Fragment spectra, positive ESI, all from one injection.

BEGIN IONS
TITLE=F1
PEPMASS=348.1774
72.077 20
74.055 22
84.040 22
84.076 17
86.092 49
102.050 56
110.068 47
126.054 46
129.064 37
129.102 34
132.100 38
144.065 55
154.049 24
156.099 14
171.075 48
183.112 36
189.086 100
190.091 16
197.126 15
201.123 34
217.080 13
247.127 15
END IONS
Ion formula probably C14H26N3O7+. Retention 96 s.

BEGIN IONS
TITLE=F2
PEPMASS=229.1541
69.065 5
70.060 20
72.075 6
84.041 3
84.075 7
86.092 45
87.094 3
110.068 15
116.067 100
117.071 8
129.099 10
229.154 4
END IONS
Ion formula probably C11H21N2O3+. This scan alone may not settle the call. Much of the strong signal is not assigned to this ion. Retention 98 s.

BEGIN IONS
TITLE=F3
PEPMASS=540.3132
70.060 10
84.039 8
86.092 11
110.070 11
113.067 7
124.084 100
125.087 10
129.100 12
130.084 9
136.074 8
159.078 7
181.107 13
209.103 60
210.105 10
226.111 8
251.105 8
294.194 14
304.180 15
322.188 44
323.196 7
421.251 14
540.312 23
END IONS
Unassigned. Retention 164 s.

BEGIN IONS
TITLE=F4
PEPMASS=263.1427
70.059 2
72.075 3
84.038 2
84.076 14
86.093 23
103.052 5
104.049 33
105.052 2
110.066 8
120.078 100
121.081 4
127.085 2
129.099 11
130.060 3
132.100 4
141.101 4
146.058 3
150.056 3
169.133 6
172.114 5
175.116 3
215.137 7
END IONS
Ion C11H23N2O3S+, likely [M+H]+ of C11H22N2O3S; structure open. Class: Carboxylic acids and derivatives. This scan alone may not settle the call. Retention 166 s.
Peak assignments: 169.133 = C9H17N2O+; 104.049 = C7H6N+
Possible structures for C11H22N2O3S [M+H]+ (probability): methionylisoleucine, CCC(C)C(NC(=O)C(N)CCSC)C(=O)O 19%; Leu-met, CSCCC(NC(=O)C(N)CC(C)C)C(=O)O 4%; other 77%

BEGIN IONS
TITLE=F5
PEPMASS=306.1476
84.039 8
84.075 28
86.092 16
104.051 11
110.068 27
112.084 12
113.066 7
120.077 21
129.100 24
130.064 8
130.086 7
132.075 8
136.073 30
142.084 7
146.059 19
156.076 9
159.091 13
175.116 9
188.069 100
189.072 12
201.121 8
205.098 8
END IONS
Ion formula probably C18H21NNaO2+. Retention 176 s.

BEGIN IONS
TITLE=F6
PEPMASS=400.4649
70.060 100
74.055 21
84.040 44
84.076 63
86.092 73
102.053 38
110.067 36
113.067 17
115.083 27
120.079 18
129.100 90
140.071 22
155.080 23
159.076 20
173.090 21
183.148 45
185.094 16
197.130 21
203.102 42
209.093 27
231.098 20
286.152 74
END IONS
Low-mass fragments fit 159.076 C6H11N2O3+, 140.071 C7H10NO2+. Retention 181 s.

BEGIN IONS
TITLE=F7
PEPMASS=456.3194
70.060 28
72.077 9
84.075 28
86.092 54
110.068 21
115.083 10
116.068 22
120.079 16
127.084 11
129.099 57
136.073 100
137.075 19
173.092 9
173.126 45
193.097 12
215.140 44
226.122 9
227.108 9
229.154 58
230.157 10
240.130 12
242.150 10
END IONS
Low-mass fragments fit 173.092 C7H13N2O3+. Retention 187 s.

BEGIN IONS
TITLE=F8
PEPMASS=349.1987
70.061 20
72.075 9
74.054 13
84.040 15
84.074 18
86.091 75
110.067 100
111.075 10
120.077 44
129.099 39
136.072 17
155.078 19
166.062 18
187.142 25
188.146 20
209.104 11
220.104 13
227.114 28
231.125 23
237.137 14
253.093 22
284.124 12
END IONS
Unknown. Retention 210 s.

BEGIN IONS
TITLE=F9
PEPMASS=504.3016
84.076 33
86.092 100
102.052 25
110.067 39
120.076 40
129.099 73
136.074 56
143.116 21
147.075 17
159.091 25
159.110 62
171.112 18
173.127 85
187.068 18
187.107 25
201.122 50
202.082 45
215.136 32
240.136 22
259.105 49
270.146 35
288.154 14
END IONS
Ion formula probably C21H46NO12+. This spectrum alone may not be enough to confirm it. Much of the strong signal is not assigned to this ion. Retention 218 s.

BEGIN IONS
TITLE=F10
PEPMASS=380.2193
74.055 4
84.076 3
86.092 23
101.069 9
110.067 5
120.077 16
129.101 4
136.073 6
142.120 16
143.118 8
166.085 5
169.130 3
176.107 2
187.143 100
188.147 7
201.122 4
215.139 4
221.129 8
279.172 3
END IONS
Tentatively Thr-Ile-Phe, CCC(C)C(NC(=O)C(N)C(C)O)C(=O)NC(Cc1ccccc1)C(=O)O or a related isomer (C19H29N3O5, [M+H]+). This scan alone may not settle the call. Retention 223 s.
Peak assignments: 221.129 = C12H17N2O2+; 187.143 = C9H19N2O2+; 143.118 = C7H15N2O+
Possible structures for C19H29N3O5 [M+H]+ (probability): Thr-Ile-Phe, CCC(C)C(NC(=O)C(N)C(C)O)C(=O)NC(Cc1ccccc1)C(=O)O 35%; Thr-Leu-Phe, CC(C)CC(NC(=O)C(N)C(C)O)C(=O)NC(Cc1ccccc1)C(=O)O 6%; other 59%

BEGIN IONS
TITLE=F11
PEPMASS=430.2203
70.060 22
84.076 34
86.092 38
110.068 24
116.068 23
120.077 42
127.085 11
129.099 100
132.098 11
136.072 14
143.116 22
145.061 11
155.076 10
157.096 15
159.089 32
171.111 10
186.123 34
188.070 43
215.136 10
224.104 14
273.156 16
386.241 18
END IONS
Low-mass fragments fit 145.061 C5H9N2O3+. Retention 226 s.

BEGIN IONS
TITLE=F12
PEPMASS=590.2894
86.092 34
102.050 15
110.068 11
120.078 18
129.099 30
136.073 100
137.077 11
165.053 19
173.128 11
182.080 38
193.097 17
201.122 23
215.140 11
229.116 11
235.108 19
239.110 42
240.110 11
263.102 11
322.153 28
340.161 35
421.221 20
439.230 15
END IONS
Unknown. Retention 228 s.

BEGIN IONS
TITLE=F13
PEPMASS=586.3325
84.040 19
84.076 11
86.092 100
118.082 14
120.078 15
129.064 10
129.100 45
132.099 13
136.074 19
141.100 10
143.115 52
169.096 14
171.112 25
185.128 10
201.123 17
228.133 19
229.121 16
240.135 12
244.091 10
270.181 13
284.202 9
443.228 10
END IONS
No annotation. Retention 239 s.

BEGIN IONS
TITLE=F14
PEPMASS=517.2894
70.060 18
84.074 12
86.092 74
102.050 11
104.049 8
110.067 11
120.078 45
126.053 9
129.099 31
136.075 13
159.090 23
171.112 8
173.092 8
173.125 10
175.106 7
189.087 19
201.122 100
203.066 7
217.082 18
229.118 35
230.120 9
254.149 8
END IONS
Low-mass fragments fit 173.092 C7H13N2O3+, 104.049 C7H6N+. Retention 251 s.

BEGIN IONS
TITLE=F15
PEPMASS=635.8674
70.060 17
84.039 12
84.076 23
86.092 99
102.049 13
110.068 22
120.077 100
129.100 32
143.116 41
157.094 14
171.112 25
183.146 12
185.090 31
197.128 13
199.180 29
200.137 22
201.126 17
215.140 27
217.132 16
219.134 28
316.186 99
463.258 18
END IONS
Unassigned. Retention 267 s.

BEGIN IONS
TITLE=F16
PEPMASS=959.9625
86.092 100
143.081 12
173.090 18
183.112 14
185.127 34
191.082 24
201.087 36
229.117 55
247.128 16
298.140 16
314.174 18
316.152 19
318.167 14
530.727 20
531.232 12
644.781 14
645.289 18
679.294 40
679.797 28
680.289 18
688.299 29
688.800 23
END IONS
Low-mass fragments fit 143.081 C6H11N2O2+. Retention 293 s.

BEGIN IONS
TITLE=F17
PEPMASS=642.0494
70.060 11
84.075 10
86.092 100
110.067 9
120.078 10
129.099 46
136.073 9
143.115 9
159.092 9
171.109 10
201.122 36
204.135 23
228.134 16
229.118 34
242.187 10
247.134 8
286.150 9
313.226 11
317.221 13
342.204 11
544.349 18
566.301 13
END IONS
Low-mass fragments fit 159.092 C10H11N2+. Retention 293 s.

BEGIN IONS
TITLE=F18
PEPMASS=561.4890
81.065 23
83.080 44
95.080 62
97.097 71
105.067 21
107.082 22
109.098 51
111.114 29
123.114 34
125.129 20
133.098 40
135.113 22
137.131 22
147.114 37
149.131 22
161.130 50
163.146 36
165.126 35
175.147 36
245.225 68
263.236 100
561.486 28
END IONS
Ion formula probably C36H65O4+. This spectrum alone may not be enough to confirm it. Much of the strong signal is not assigned to this ion. Retention 578 s.

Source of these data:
Organism: Homo sapiens
Instrument: maXis
Study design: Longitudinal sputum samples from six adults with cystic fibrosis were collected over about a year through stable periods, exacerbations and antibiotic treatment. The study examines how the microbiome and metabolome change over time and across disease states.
Sample: material: sputum; method: Bruker maXis Impact II, C18 reversed-phase LC-MS/MS; clinical group: cystic fibrosis; extract: ethyl acetate and methanol
Study: Longitudinal CF Sputum Samples
Tags: Cystic Fibrosis
MassIVE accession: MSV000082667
